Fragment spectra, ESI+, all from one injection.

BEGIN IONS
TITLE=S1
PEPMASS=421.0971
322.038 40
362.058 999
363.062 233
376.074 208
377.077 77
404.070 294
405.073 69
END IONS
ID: Losses from the precursor: NH3 to 404.070, CH3NO to 376.074. Tentative formulas, best first: C21H17N4O4S+ (score 0.59, explains 58%). Assuming C21H17N4O4S+: fragments: 404.070 C21H14N3O4S+, 376.074 C20H14N3O3S+, 362.058 C19H12N3O3S+. Retention time: 189 s.

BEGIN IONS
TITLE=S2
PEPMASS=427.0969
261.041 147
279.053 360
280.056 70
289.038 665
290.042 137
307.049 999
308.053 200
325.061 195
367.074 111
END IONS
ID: Losses from the precursor: C2H4O2 to 367.074. Tentative formulas, best first: C18H17F2N2O8+ (score 0.18, explains 95%). Retention time: 193 s.

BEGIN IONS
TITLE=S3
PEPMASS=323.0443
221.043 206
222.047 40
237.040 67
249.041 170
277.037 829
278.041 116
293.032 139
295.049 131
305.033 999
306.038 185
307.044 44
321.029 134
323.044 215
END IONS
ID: Losses from the precursor: H2O to 305.033, CO to 295.049, CH2O to 293.032. Retention time: 199 s.

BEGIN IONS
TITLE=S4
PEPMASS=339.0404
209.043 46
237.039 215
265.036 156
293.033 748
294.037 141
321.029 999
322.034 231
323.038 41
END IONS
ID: Losses from the precursor: H2O to 321.029, CH2O2 to 293.033. Retention time: 201 s.

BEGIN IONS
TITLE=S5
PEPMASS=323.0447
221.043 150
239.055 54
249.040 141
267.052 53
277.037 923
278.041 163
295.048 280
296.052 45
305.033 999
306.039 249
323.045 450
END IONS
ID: Losses from the precursor: H2O to 305.033, CO to 295.048. Tentative formulas, best first: C13H12N2O6P+ (score 0.24, explains 74%). Retention time: 205 s.

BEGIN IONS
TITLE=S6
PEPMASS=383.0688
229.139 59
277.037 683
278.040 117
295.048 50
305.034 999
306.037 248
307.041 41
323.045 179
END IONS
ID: Tentative formulas, best first: C17H14F3N2O3S+ (score 0.27, explains 86%). Retention time: 205 s.

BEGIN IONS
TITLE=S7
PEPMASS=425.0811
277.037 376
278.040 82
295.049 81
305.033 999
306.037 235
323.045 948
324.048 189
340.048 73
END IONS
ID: Tentative formulas, best first: C13H21N4O8S2+ (score 0.16, explains 98%). Retention time: 206 s.

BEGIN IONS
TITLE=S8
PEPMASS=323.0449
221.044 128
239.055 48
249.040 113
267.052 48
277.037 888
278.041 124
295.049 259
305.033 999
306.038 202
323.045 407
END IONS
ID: Losses from the precursor: H2O to 305.033, CO to 295.049. Retention time: 206 s.

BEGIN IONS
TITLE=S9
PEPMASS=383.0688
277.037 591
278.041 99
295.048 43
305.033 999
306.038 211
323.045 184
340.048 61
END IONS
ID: Tentative formulas, best first: C17H14F3N2O3S+ (score 0.26, explains 92%). Retention time: 207 s.

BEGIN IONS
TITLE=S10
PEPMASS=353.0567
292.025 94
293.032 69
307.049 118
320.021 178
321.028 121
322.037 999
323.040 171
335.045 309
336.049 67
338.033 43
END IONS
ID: Losses from the precursor: H2O to 335.045, CH2O2 to 307.049. Retention time: 208 s.

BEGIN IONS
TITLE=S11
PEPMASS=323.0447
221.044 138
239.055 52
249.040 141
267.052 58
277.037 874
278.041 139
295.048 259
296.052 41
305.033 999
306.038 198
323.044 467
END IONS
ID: Losses from the precursor: H2O to 305.033, CO to 295.048. Retention time: 208 s.

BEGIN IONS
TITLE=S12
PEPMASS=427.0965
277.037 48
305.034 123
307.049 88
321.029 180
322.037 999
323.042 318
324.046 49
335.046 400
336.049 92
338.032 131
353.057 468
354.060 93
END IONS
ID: Reads as iron adduct ion (FeC14H29NO8S+). Confidence 0.58. Retention time: 214 s.

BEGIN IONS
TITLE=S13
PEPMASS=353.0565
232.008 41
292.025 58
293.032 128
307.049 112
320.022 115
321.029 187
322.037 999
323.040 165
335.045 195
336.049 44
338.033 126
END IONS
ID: Losses from the precursor: H2O to 335.045, CH4O to 321.029. Tentative formulas, best first: C13H13N4O6S+ (score 0.18, explains 74%); C16H12F3N2O2S+ (score 0.11, explains 84%). Retention time: 215 s.

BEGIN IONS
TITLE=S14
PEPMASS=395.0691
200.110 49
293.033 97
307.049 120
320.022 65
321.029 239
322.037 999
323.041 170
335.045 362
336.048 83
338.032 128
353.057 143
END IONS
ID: Reads as iron adduct ion (FeC16H21NO7+). Confidence 0.61. Retention time: 216 s.

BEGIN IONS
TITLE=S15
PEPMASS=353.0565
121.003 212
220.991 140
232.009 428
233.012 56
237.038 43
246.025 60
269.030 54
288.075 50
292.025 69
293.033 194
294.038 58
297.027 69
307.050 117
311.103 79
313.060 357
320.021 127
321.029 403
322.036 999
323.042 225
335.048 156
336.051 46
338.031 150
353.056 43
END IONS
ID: Losses from the precursor: CH4O to 321.029, CH2O2 to 307.050. Retention time: 216 s.

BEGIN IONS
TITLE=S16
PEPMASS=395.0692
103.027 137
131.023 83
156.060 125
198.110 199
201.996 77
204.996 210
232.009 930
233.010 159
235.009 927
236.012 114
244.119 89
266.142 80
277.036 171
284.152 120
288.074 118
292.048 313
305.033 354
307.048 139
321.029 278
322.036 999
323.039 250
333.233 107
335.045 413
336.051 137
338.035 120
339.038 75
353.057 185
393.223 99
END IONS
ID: Losses from the precursor: C2H2O to 353.057. Retention time: 218 s.

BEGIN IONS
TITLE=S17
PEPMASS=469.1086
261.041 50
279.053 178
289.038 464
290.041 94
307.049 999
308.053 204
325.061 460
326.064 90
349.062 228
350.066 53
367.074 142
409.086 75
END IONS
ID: Tentative formulas, best first: C23H21N2O7S+ (score 0.16, explains 98%). Retention time: 222 s.

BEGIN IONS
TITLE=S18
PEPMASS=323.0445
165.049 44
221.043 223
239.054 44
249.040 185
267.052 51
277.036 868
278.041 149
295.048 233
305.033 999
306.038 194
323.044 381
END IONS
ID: Losses from the precursor: H2O to 305.033, CO to 295.048. Retention time: 227 s.

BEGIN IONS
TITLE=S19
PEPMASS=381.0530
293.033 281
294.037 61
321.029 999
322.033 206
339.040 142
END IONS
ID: Likely metal adduct ion. Confidence 0.53. Retention time: 230 s.

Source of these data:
Sample origin: Boletopsis grisea group
Acquired on: impact HD
This injection: setting: wild collected, mushroom festival, rural; extract: methanol; material: mushroom fruiting body tissue
Data set: Mount Pisgah Mushrooms 2019 Samples
Repository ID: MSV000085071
